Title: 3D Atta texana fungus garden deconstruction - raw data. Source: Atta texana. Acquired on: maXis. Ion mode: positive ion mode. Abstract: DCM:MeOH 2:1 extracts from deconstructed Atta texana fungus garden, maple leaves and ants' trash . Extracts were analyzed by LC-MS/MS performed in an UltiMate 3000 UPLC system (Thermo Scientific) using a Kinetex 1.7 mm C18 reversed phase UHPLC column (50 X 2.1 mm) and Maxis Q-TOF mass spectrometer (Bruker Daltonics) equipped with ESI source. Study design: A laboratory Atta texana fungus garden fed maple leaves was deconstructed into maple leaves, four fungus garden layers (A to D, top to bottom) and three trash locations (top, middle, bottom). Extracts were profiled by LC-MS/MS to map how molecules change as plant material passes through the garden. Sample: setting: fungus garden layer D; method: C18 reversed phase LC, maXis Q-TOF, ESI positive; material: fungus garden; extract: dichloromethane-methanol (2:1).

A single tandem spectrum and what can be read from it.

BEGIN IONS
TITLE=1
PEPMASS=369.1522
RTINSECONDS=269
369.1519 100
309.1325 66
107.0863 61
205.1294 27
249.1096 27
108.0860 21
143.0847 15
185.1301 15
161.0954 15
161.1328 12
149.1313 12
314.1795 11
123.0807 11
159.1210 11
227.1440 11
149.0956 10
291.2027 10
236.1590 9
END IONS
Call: Tentative composition C16H26NaO8+. A better scan would help confirm this.
Fragment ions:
- 107.0863: C8H11+
- 123.0807: C8H11O+
- 143.0847: C11H11+
- 149.0956: C10H13O+
- 161.0954: C11H13O+
- 161.1328: C12H17+
- 249.1096: C12H18NaO4+
- 309.1325: C16H21O6+ loss of H5NaO2
- 369.1519: C16H26NaO8+ (precursor)
